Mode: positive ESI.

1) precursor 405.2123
* 72.0808(92) (C4H10N+)
* 128.1076(84) (C7H14NO+)
* 132.0811(58) (C9H10N+)
* 136.0753(65) (C8H10NO+)
* 146.0608(127)
* 159.0920(229) (C10H11N2+)
* 173.1269(164)
* 187.0876(55)
* 188.0700(999) (C11H10NO2+)
* 189.0735(147)
* 201.1237(75) (C9H17N2O3+)
* 205.0970(234) (C11H13N2O2+)
* 206.0967(72) (C15H12N+)
* 306.1444(153) (C15H20N3O4+)
Assignment: Likely CC(C)C(N)C(=O)NC(C(=O)NC(Cc1c[nH]c2ccccc12)C(=O)O)C(C)O or a close isomer (C20H28N4O5, [M+H]+). Class: Polypeptides. RT = 217 s.
Chance of each structure for C20H28N4O5 [M+H]+: 0.72 CC(C)C(N)C(=O)NC(C(=O)NC(Cc1c[nH]c2ccccc12)C(=O)O)C(C)O | 0.28 something else

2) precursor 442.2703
* 86.0969(42) (C5H12N+)
* 107.0488(100) (C7H7O+)
* 149.0584(49) (C9H9O2+)
* 205.1334(188) (C12H17N2O+)
* 206.1172(999) (C12H16NO2+)
* 207.1198(170)
* 220.1321(60) (C13H18NO2+)
* 223.1447(31)
* 276.2081(78)
* 277.1917(102) (C16H25N2O2+)
* 278.1926(35)
* 294.2174(67) (C16H28N3O2+)
* 425.2403(79) (C25H33N2O4+)
* 442.2698(165) (C25H36N3O4+ (precursor))
Assignment: C25H36N3O4+; most likely C25H35N3O4 as [M+H]+. No structure assigned. Class: Phenols. RT = 218 s.
Chance of each structure for C25H35N3O4 [M+H]+: 0.11 NCCCCN(CCCNC(=O)CCc1ccc(O)cc1)C(=O)CCc1ccc(O)cc1 (in silico) | 0.05 O=C(CCc1ccc(O)cc1)NCCCCNCCCNC(=O)CCc1ccc(O)cc1 (in silico) | 0.84 something else

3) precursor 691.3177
* 120.0795(288) (C8H10N+)
* 132.1015(203) (C6H14NO2+)
* 147.0918(135) (C9H11N2+)
* 175.0858(257) (C10H11N2O+)
* 205.0995(123)
* 219.1339(172) (C9H19N2O4+)
* 222.0771(125) (C14H10N2O+•)
* 264.1023(166) (C17H14NO2+)
* 283.1444(366) (C17H19N2O2+)
* 292.0984(128) (C6H18N3O10+)
* 309.1227(999) (C18H17N2O3+)
* 310.1237(184)
* 396.1546(135) (C21H22N3O5+)
* 527.2500(154)
Assignment: Best ion formula, uncertain: C33H47N4O12+. RT = 220 s

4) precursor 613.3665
* 86.0968(72) (C5H12N+)
* 155.0800(40) (C5H9N5O+•)
* 171.1131(34) (C8H15N2O2+)
* 175.1192(134) (C6H15N4O2+)
* 187.1451(51)
* 215.1377(63) (C10H19N2O3+)
* 231.1334(56) (C10H19N2O4+)
* 271.1778(99)
* 272.1808(36)
* 288.2039(32)
* 326.1710(82)
* 372.2297(56)
* 569.3436(45)
* 613.3661(999) (C27H49N8O8+ (precursor))
Assignment: C27H49N8O8+; most likely C27H48N8O8 as [M+H]+. No structure assigned. Class: Polypeptides. RT = 224 s

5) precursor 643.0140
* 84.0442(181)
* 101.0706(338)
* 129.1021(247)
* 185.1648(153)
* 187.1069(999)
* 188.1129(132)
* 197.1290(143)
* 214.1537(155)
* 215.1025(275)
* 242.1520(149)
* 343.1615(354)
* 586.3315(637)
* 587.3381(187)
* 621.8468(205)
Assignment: Fragments with one fitting formula: 129.1021 C6H13N2O+, 101.0706 C4H9N2O+, 84.0442 C4H6NO+. RT = 230 s

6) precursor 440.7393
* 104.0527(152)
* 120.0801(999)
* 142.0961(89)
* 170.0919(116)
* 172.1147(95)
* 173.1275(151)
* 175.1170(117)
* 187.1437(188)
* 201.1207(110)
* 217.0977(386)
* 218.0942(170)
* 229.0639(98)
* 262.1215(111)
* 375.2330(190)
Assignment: Fragments with one fitting formula: 170.0919 C7H12N3O2+, 120.0801 C8H10N+. RT = 232 s

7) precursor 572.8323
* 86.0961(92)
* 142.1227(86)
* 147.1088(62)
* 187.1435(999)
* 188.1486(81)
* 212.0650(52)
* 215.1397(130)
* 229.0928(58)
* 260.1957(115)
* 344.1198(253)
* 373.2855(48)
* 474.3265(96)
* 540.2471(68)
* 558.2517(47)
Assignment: Fragments with one fitting formula: 142.1227 C8H16NO+, 86.0961 C5H12N+. RT = 232 s

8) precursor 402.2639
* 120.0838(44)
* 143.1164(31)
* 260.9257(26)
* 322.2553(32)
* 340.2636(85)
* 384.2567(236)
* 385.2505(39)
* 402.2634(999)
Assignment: Best ion formula, uncertain: C24H36NO4+. This scan alone may not settle the call. RT = 239 s

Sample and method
Organism: Acinonyx jubatus
Mass spectrometer: maXis
Method: C18 positive ESI maXis
Health: healthy
Material: feces
Time: Day 7
Treatment: diet change to new meat diet
Data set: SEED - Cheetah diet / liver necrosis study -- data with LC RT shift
